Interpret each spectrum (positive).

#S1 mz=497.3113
m/z 81.070 (I 14)[C6H9+] m/z 83.049 (I 11)[C5H7O+] m/z 93.070 (I 14)[C7H9+] m/z 95.049 (I 19)[C6H7O+] m/z 95.086 (I 9)[C7H11+] m/z 105.070 (I 7)[C8H9+] m/z 107.086 (I 16)[C8H11+] m/z 109.065 (I 13)[C7H9O+] m/z 109.101 (I 100)[C8H13+] m/z 121.101 (I 10)[C9H13+] m/z 123.117 (I 9)[C9H15+] m/z 127.076 (I 8)[C7H11O2+] m/z 135.081 (I 9)[C9H11O+] m/z 145.101 (I 9)[C11H13+] m/z 151.112 (I 10)[C10H15O+] m/z 155.071 (I 14)[C8H11O3+] m/z 159.117 (I 10)[C12H15+] m/z 193.159 (I 12)[C13H21O+]
Ion C27H45O8+, likely [M+H]+ of C27H44O8; structure open. Observed at 572 s.

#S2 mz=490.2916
m/z 81.070 (I 35)[C6H9+] m/z 93.070 (I 31)[C7H9+] m/z 95.049 (I 26)[C6H7O+] m/z 95.086 (I 42)[C7H11+] m/z 97.065 (I 26)[C6H9O+] m/z 104.107 (I 100)[C5H14NO+] m/z 105.070 (I 35)[C8H9+] m/z 107.086 (I 41)[C8H11+] m/z 109.065 (I 29)[C7H9O+] m/z 109.101 (I 43)[C8H13+] m/z 119.086 (I 33)[C9H11+] m/z 133.101 (I 33)[C10H13+] m/z 145.101 (I 31)[C11H13+] m/z 149.096 (I 26)[C10H13O+] m/z 157.102 (I 27)[C12H13+] m/z 217.123 (I 25)[C14H17O2+] m/z 431.217 (I 68)[C19H37NaO7P+] m/z 490.287 (I 26)[precursor]
Tentatively the lipid LPC 14:0 (C22H46NO7P, [M+Na]+). A better scan would help confirm this. Observed at 572 s.

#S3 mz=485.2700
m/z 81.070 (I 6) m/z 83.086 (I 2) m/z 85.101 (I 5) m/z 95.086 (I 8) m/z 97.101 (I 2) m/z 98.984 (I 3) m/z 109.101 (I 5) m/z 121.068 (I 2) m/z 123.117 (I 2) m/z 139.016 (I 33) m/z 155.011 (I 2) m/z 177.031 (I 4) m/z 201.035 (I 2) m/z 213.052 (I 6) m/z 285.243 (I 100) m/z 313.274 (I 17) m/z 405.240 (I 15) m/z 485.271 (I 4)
Small ions: 95.086 C7H11+, 85.101 C6H13+, 81.070 C6H9+. Observed at 570 s.

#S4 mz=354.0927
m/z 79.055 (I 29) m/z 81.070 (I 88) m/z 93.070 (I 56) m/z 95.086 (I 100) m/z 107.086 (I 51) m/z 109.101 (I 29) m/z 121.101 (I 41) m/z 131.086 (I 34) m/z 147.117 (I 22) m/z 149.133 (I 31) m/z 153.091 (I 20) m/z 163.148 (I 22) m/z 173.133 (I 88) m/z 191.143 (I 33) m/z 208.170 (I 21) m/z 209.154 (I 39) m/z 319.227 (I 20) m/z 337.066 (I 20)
Ranked ion formulas (unconfirmed): C17H21ClNO3S+ (score 0.37, explains 89%). Neutral losses: NH3 to 337.066. Small ions: 149.133 C11H17+, 147.117 C11H15+, 131.086 C10H11+, 121.101 C9H13+, 109.101 C8H13+, 107.086 C8H11+, 95.086 C7H11+, 93.070 C7H9+, 81.070 C6H9+, 79.055 C6H7+. Observed at 571 s.

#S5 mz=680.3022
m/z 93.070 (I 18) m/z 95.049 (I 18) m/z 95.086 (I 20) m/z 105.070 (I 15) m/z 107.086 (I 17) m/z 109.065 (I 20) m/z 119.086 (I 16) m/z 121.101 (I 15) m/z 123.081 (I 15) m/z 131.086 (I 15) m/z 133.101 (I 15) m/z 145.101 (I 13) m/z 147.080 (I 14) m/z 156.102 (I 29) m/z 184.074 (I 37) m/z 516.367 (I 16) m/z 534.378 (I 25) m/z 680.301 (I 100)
Small ions: 156.102 C8H14NO2+, 145.101 C11H13+, 133.101 C10H13+, 131.086 C10H11+, 123.081 C8H11O+, 121.101 C9H13+, 119.086 C9H11+, 109.065 C7H9O+, 107.086 C8H11+, 105.070 C8H9+, 95.086 C7H11+, 95.049 C6H7O+, 93.070 C7H9+. Observed at 570 s.

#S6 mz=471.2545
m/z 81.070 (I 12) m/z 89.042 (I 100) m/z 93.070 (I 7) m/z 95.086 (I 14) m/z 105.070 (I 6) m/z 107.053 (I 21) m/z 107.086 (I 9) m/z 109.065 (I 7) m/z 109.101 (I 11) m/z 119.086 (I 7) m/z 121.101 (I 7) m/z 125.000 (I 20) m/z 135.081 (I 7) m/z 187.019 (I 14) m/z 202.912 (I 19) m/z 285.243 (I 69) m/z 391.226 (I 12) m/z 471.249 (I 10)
Small ions: 135.081 C9H11O+, 121.101 C9H13+, 119.086 C9H11+, 109.101 C8H13+, 109.065 C7H9O+, 107.086 C8H11+, 105.070 C8H9+, 95.086 C7H11+, 93.070 C7H9+, 81.070 C6H9+. Observed at 573 s.

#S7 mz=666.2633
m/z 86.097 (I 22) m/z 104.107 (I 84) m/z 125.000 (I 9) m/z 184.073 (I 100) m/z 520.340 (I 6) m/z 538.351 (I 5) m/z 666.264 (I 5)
Small ions: 104.107 C5H14NO+, 86.097 C5H12N+. Observed at 574 s.

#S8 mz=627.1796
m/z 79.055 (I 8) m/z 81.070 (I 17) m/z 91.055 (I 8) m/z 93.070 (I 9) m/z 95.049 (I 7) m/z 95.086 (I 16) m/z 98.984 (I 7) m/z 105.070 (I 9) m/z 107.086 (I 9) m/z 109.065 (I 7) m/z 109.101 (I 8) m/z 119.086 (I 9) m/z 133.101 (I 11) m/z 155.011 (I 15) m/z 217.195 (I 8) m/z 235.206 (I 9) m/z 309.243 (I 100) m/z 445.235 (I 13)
Small ions: 133.101 C10H13+, 119.086 C9H11+, 109.101 C8H13+, 109.065 C7H9O+, 107.086 C8H11+, 105.070 C8H9+, 95.086 C7H11+, 95.049 C6H7O+, 93.070 C7H9+, 91.055 C7H7+, 81.070 C6H9+, 79.055 C6H7+. Observed at 573 s.

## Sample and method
Source given for the study: Ocean Environmental Samples
MS platform: Q Exactive
Method: Q Exactive LC-MS
Project: 220420 PlumesBlooms EnvMetabOrbi
Repository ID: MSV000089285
